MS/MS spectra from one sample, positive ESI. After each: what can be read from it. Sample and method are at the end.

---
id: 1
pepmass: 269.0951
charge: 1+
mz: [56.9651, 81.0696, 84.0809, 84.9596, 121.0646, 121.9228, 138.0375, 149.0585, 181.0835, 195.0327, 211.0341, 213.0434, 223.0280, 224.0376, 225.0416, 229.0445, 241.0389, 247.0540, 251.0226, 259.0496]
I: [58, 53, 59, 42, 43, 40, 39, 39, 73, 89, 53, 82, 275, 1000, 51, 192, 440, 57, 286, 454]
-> Mass differences fit C2H7N to 224.0376. Small ions: 84.0809 C5H10N+, 81.0696 C6H9+. It comes off at 158 s.

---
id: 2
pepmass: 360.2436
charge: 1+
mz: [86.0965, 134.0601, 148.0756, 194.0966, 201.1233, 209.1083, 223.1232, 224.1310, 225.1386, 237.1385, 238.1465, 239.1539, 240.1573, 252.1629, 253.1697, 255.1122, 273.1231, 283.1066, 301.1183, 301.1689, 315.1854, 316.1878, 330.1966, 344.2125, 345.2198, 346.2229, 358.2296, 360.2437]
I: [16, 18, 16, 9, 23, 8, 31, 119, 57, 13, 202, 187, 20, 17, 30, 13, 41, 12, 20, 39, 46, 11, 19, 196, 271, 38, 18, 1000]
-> [M+H]+ of C24H29N3, probably 4-{bis[4-(dimethylamino)phenyl]methyl}-N-methylaniline, CNc1ccc(C(c2ccc(N(C)C)cc2)c2ccc(N(C)C)cc2)cc1. Likely class: Triphenyl compounds. It comes off at 170 s.
Possible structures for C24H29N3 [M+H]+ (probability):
0.72 4-{bis[4-(dimethylamino)phenyl]methyl}-N-methylaniline, CNc1ccc(C(c2ccc(N(C)C)cc2)c2ccc(N(C)C)cc2)cc1
0.28 none of these
Fragment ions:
m/z 86.0965 C5H12N+
m/z 223.1232 C15H15N2+
m/z 224.1310 C15H16N2+•
m/z 225.1386 C15H17N2+
m/z 237.1385 C16H17N2+
m/z 238.1465 C16H18N2+•
m/z 239.1539 C16H19N2+ (*C(c1ccc(NC)cc1)c1ccc(N(C)C)cc1)
m/z 253.1697 C17H21N2+ (*C(c1ccc(N(C)C)cc1)c1ccc(N(C)C)cc1)
m/z 301.1689 C21H21N2+ (C3H9N lost)
m/z 315.1854 C22H23N2+ (C2H7N lost)
m/z 330.1966 C22H24N3+ (C2H6 lost)
m/z 344.2125 C23H26N3+ (CH4 lost)
m/z 345.2198 C23H27N3+•
m/z 360.2437 C24H30N3+ precursor

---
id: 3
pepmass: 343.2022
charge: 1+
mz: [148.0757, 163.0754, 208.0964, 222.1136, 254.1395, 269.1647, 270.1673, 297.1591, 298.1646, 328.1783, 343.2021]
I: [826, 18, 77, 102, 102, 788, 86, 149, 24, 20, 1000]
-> Tentative formulas, best first: C20H27N2O3+, score 0.30. It comes off at 171 s.

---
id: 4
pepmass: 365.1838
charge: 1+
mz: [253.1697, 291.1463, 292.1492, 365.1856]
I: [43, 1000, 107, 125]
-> Ion formula probably C20H26N2NaO3+. It comes off at 172 s.
Fragment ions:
m/z 253.1697 C17H21N2+
m/z 291.1463 C17H20N2NaO+ (C3H6O2 lost)
m/z 365.1856 C20H26N2NaO3+ precursor

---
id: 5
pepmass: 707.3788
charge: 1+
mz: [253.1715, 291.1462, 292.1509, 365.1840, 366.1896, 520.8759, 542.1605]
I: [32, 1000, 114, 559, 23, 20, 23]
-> Ion formula probably C42H51N4O6+. It comes off at 175 s.
Fragment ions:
m/z 365.1840 C19H27NO6+•

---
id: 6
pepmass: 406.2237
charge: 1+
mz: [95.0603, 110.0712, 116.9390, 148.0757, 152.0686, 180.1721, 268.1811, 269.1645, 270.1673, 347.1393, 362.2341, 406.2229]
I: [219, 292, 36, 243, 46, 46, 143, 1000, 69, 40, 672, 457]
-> Mass differences fit CO2 to 362.2341. Tentative formulas, best first: C23H28N5O2+, score 0.67. Top candidate: [M+H]+ of C23H27N5O2. Assuming C23H28N5O2+: peaks explained: 362.2341 C22H28N5+, 269.1645 C17H21N2O+, 268.1811 C17H22N3+, 148.0757 C9H10NO+, 110.0712 C5H8N3+, 95.0603 C5H7N2+. It comes off at 189 s.

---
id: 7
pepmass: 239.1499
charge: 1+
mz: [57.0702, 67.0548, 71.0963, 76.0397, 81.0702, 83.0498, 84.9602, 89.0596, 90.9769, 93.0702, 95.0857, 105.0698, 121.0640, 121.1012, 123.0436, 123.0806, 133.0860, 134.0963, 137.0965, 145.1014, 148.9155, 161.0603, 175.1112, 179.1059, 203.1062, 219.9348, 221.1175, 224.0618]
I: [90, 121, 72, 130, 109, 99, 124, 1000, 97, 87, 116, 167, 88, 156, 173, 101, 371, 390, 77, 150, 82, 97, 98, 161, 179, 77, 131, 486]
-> Small ions: 134.0963 C9H12N+, 133.0860 C6H13O3+, 105.0698 C8H9+, 89.0596 C4H9O2+, 76.0397 C2H6NO2+, 57.0702 C4H9+. It comes off at 191 s.

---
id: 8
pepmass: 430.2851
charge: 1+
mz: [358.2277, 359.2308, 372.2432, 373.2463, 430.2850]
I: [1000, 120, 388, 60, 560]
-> Ion formula probably C28H36N3O+. It comes off at 193 s.
Fragment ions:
m/z 358.2277 C24H28N3+ (C4H8O lost)
m/z 372.2432 C25H30N3+ (C3H6O lost)
m/z 430.2850 C28H36N3O+ precursor

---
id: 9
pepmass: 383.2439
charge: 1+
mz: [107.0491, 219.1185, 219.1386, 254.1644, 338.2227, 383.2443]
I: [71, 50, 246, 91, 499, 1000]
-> Mass differences fit CH3NO to 338.2227. Small ions: 107.0491 C7H7O+. Tentative formulas, best first: C22H31N4O2+, score 0.48. It comes off at 195 s.

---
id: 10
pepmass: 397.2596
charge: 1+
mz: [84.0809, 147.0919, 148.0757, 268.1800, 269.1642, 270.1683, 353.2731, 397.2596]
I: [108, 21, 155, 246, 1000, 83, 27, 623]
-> Tentative formulas, best first: C23H33N4O2+, score 0.66. Top candidate: [M+H]+ of C23H32N4O2. Assuming C23H33N4O2+: fragments: 269.1642 C17H21N2O+, 268.1800 C17H22N3+, 148.0757 C9H10NO+, 84.0809 C5H10N+. It comes off at 200 s.

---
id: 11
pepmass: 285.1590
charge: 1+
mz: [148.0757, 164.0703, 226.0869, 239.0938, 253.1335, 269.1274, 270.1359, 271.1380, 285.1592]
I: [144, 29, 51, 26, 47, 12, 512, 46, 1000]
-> Tentative formulas, best first: C17H21N2O2+, score 0.90. Top candidate: [M+H]+ of C17H20N2O2. Assuming C17H21N2O2+: main product ions: 253.1335 C16H17N2O+, 226.0869 C14H12NO2+, 164.0703 C9H10NO2+, 148.0757 C9H10NO+. It comes off at 201 s.

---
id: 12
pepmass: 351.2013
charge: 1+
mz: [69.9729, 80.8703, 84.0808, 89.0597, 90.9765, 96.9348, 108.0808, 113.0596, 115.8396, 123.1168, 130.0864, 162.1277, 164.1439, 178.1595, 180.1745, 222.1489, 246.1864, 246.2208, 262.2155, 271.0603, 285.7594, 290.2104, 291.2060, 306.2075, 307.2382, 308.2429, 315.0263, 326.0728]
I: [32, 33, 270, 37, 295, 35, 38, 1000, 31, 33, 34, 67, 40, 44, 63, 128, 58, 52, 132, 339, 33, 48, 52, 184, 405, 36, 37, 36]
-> Small ions: 162.1277 C11H16N+, 113.0596 C6H9O2+, 84.0808 C5H10N+. It comes off at 209 s.

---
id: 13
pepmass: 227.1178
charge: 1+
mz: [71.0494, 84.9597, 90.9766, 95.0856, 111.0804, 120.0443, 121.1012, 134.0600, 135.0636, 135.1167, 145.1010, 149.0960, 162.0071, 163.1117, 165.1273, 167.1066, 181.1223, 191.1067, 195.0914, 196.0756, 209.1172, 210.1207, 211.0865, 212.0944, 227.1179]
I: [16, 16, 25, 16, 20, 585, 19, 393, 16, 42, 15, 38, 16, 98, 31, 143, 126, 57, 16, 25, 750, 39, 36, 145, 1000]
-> Small ions: 163.1117 C11H15O+, 149.0960 C10H13O+, 135.1167 C10H15+. It comes off at 213 s.

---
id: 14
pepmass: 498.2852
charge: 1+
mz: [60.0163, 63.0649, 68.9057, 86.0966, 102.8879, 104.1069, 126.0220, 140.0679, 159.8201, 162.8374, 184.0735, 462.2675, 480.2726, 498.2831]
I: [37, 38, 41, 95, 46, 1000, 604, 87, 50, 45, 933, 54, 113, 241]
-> Small ions: 104.1069 C5H14NO+, 86.0966 C5H12N+. Tentative formulas, best first: C24H45NNaO6S+, score 0.16. It comes off at 225 s.

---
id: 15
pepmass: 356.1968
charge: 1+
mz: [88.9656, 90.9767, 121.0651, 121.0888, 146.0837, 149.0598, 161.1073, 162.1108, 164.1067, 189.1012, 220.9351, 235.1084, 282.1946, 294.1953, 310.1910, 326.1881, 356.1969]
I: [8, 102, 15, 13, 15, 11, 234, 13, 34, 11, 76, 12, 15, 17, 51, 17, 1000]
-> Ion formula probably C20H26N3O3+. It comes off at 226 s.
Fragment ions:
m/z 121.0651 C8H9O+
m/z 149.0598 C9H9O2+
m/z 161.1073 C10H13N2+
m/z 164.1067 C10H14NO+
m/z 189.1012 C11H13N2O+
m/z 235.1084 C12H15N2O3+
m/z 294.1953 C19H24N3+ (CH2O3 lost)
m/z 310.1910 C19H24N3O+ (CH2O2 lost)
m/z 356.1969 C20H26N3O3+ precursor
